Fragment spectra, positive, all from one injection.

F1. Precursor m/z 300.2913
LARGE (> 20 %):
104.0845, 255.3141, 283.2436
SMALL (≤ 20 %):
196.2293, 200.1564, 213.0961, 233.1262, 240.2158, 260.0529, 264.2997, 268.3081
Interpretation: Ion formula C18H38NO2+; adduct and structure open. Some main peaks are unassigned, so the spectrum may be mixed. Observed at 6.2 min.

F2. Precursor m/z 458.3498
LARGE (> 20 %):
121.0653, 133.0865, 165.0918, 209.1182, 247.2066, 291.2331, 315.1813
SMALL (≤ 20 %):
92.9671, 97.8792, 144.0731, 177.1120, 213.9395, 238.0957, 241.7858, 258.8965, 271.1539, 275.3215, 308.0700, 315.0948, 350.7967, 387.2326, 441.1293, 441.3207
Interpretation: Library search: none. Candidate ion formulas, none certain: C25H48NO6+ (score 0.81, explains 49%). Assuming C25H48NO6+: peaks explained: 315.1813 C16H27O6+, 247.2066 C17H27O+, 209.1182 C12H17O3+, 165.0918 C10H13O2+, 121.0653 C8H9O+. Observed at 6.2 min.

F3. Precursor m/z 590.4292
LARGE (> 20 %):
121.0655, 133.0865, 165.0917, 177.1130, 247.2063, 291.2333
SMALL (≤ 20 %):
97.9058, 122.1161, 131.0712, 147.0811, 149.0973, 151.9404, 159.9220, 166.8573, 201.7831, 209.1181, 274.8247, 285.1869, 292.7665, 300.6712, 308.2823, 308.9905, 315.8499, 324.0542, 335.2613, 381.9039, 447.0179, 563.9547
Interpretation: [M+NH4]+ of C31H56O9; a weak lead is CCCCCCCCCc1ccc(OCCOCCOCCOCCOCCOCCOCCOCCO)cc1 or something close to it. Observed at 6.2 min.
Peak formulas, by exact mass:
  121.0655: C8H9O+
  131.0712: C6H11O3+
  147.0811: C10H11O+
  149.0973: C10H13O+
  165.0917: C10H13O2+
  209.1181: C12H17O3+
  247.2063: C17H27O+
  285.1869: C19H25O2+
  291.2333: C19H31O2+
Possible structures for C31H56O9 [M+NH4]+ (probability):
  CCCCCCCCCc1ccc(OCCOCCOCCOCCOCCOCCOCCOCCO)cc1 29%
  CCC(C)CCC(CC)c1ccc(OCCOCCOCCOCCOCCOCCOCCOCCO)cc1 4%
  CCCCCCC(C)(C)c1ccc(OCCOCCOCCOCCOCCOCCOCCOCCO)cc1 4%
  CCCCC(CCCC)c1ccc(OCCOCCOCCOCCOCCOCCOCCOCCO)cc1 3%
  none of these 60%

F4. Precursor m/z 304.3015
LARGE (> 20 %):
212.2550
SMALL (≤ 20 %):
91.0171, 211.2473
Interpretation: Ion formula C21H38N+; adduct and structure open. A better scan would help confirm this. Some main peaks are unassigned, so the spectrum may be mixed. Observed at 6.3 min.

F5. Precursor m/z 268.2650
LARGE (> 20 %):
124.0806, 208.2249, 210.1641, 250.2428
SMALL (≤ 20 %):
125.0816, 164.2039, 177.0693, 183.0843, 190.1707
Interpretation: Best ion formula, uncertain: C17H34NO+. A better scan would help confirm this. Some main peaks are unassigned, so the spectrum may be mixed. Observed at 6.3 min.

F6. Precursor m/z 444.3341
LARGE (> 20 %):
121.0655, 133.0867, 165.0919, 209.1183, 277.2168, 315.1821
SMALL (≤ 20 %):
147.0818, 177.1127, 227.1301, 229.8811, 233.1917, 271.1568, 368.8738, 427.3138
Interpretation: Likely CC(C)(C)CC(C)(C)c1ccc(OCCOCCOCCOCCOCCO)cc1 (C24H42O6, [M+NH4]+). Likely class: Benzene and substituted derivatives. Observed at 6.3 min.
Peak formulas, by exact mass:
  121.0655: C8H9O+
  147.0818: C10H11O+
  165.0919: C10H13O2+
  209.1183: C12H17O3+
  233.1917: C16H25O+ from *CCOc1ccc(C(C)(C)CC(C)(C)C)cc1
  315.1821: C16H27O6+ from *c1ccc(OCCOCCOCCOCCOCCO)cc1
Possible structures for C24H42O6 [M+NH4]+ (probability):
  CC(C)(C)CC(C)(C)c1ccc(OCCOCCOCCOCCOCCO)cc1 71%
  CCCCCC(C)(C)c1ccc(OCCOCCOCCOCCOCCO)cc1 4%
  none of these 25%

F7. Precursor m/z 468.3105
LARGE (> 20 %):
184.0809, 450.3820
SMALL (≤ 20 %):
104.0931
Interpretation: Best ion formula, uncertain: C22H47NO7P+. A better scan would help confirm this. Some main peaks are unassigned, so the spectrum may be mixed. Observed at 6.3 min.

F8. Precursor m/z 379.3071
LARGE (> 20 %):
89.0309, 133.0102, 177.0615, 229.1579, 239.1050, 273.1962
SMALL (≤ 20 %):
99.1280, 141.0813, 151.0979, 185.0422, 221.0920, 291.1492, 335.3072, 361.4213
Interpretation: Ion formula C20H43O6+; adduct and structure open. A better scan would help confirm this. Some main peaks are unassigned, so the spectrum may be mixed. Observed at 6.3 min.

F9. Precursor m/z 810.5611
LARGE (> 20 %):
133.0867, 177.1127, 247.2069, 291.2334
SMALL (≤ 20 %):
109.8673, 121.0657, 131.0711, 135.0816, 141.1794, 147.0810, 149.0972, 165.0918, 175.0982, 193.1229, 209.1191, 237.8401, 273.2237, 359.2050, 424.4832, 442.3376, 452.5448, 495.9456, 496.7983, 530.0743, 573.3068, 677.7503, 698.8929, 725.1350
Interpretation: [M+NH4]+ of C41H76O14; a weak lead is CCCCCCCCCc1ccc(OCCOCCOCCOCCOCCOCCOCCOCCOCCOCCOCCOCCOCCO)cc1 or something close to it. Likely class: Phenol ethers. Observed at 6.4 min.
Peak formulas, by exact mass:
  121.0657: C8H9O+
  131.0711: C6H11O3+
  133.0867: C6H13O3+
  147.0810: C10H11O+
  149.0972: C10H13O+
  165.0918: C10H13O2+
  175.0982: C8H15O4+
  177.1127: C8H17O4+
  193.1229: C12H17O2+
  209.1191: C12H17O3+
  247.2069: C17H27O+
  273.2237: C19H29O+
  291.2334: C19H31O2+
Possible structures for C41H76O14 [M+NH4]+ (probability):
  CCCCCCCCCc1ccc(OCCOCCOCCOCCOCCOCCOCCOCCOCCOCCOCCOCCOCCO)cc1 38%
  CCC(C)CCC(CC)c1ccc(OCCOCCOCCOCCOCCOCCOCCOCCOCCOCCOCCOCCOCCO)cc1 6%
  CCCCCCC(C)(C)c1ccc(OCCOCCOCCOCCOCCOCCOCCOCCOCCOCCOCCOCCOCCO)cc1 5%
  CCCCCC(C)(CC)c1ccc(OCCOCCOCCOCCOCCOCCOCCOCCOCCOCCOCCOCCOCCO)cc1 4%
  none of these 47%

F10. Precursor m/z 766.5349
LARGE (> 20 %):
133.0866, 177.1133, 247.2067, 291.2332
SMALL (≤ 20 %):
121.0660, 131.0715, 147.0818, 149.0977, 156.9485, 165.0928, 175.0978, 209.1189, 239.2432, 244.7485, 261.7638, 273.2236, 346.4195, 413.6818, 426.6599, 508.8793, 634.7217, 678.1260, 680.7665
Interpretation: [M+NH4]+ of C39H72O13; a weak lead is CCCCCCCCCc1ccc(OCCOCCOCCOCCOCCOCCOCCOCCOCCOCCOCCOCCO)cc1 or something close to it. Likely class: Phenol ethers. Observed at 6.4 min.
Peak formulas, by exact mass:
  121.0660: C8H9O+
  131.0715: C6H11O3+
  133.0866: C6H13O3+
  147.0818: C10H11O+
  149.0977: C10H13O+
  165.0928: C10H13O2+
  175.0978: C8H15O4+
  177.1133: C8H17O4+
  209.1189: C12H17O3+
  247.2067: C17H27O+
  273.2236: C19H29O+
  291.2332: C19H31O2+
Possible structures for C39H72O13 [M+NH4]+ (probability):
  CCCCCCCCCc1ccc(OCCOCCOCCOCCOCCOCCOCCOCCOCCOCCOCCOCCO)cc1 36%
  CCC(C)CCC(CC)c1ccc(OCCOCCOCCOCCOCCOCCOCCOCCOCCOCCOCCOCCO)cc1 4%
  CCCCCCC(C)(C)c1ccc(OCCOCCOCCOCCOCCOCCOCCOCCOCCOCCOCCOCCO)cc1 3%
  none of these 57%

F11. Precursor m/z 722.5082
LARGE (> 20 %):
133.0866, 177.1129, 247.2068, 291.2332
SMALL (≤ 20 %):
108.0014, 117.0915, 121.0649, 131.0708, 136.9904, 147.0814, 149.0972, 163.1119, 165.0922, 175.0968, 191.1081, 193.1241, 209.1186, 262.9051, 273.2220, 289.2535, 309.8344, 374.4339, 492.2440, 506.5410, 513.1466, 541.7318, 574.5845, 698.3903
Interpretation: [M+NH4]+ of C37H68O12; a weak lead is CCCCCCCCCc1ccc(OCCOCCOCCOCCOCCOCCOCCOCCOCCOCCOCCO)cc1 or something close to it. Likely class: Phenol ethers. Observed at 6.4 min.
Peak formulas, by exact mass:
  121.0649: C8H9O+
  133.0866: C6H13O3+
  147.0814: C10H11O+
  149.0972: C10H13O+
  165.0922: C10H13O2+
  175.0968: C8H15O4+
  177.1129: C8H17O4+
  191.1081: C12H15O2+
  193.1241: C12H17O2+
  209.1186: C12H17O3+
  247.2068: C17H27O+
  273.2220: C19H29O+
  291.2332: C19H31O2+
Possible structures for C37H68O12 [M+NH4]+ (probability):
  CCCCCCCCCc1ccc(OCCOCCOCCOCCOCCOCCOCCOCCOCCOCCOCCO)cc1 39%
  CCCCCCC(C)(C)c1ccc(OCCOCCOCCOCCOCCOCCOCCOCCOCCOCCOCCO)cc1 5%
  CCC(C)CCC(CC)c1ccc(OCCOCCOCCOCCOCCOCCOCCOCCOCCOCCOCCO)cc1 5%
  CCCCCC(C)(CC)c1ccc(OCCOCCOCCOCCOCCOCCOCCOCCOCCOCCOCCO)cc1 4%
  none of these 47%

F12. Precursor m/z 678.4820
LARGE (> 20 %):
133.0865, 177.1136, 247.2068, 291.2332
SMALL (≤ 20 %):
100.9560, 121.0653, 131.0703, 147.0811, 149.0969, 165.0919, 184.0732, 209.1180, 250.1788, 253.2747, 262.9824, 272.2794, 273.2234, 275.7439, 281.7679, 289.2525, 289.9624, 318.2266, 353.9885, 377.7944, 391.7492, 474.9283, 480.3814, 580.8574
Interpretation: [M+NH4]+ of C35H64O11; a weak lead is CCCCCCCCCc1ccc(OCCOCCOCCOCCOCCOCCOCCOCCOCCOCCO)cc1 or something close to it. Likely class: Phenol ethers. Observed at 6.4 min.
Peak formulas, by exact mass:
  121.0653: C8H9O+
  131.0703: C6H11O3+
  133.0865: C6H13O3+
  147.0811: C10H11O+
  149.0969: C10H13O+
  165.0919: C10H13O2+
  177.1136: C8H17O4+
  209.1180: C12H17O3+
  247.2068: C17H27O+
  291.2332: C19H31O2+
Possible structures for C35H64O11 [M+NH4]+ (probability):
  CCCCCCCCCc1ccc(OCCOCCOCCOCCOCCOCCOCCOCCOCCOCCO)cc1 34%
  CC(C)CC(C)CC(C)c1ccc(OCCOCCOCCOCCOCCOCCOCCOCCOCCOCCO)cc1 6%
  CCC(C)CCC(CC)c1ccc(OCCOCCOCCOCCOCCOCCOCCOCCOCCOCCO)cc1 6%
  CCCCCCC(C)(C)c1ccc(OCCOCCOCCOCCOCCOCCOCCOCCOCCOCCO)cc1 4%
  CC(C)CCCCCCc1ccc(OCCOCCOCCOCCOCCOCCOCCOCCOCCOCCO)cc1 3%
  none of these 47%

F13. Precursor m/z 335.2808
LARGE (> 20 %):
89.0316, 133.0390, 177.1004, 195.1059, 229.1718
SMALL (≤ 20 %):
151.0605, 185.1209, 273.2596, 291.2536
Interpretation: Ion formula C18H39O5+; adduct and structure open. A better scan would help confirm this. Some main peaks are unassigned, so the spectrum may be mixed. Observed at 6.5 min.

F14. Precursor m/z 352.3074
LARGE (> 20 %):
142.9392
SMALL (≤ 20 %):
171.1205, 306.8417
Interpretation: Best ion formula, uncertain: C18H42NO5+. This ion alone may not settle the call. Some main peaks are unassigned, so the spectrum may be mixed. Observed at 6.5 min.

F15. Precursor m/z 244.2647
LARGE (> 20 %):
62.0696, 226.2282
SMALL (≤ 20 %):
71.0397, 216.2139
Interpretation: Best ion formula, uncertain: C15H34NO+. Observed at 6.5 min.

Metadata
Source: Homo sapiens
Mass spectrometer: LTQ Orbitrap Velos
Strain: HEK293T
Treatment: viral protein ORF3a plasmid
Material: cells
Time: 48 h
Study: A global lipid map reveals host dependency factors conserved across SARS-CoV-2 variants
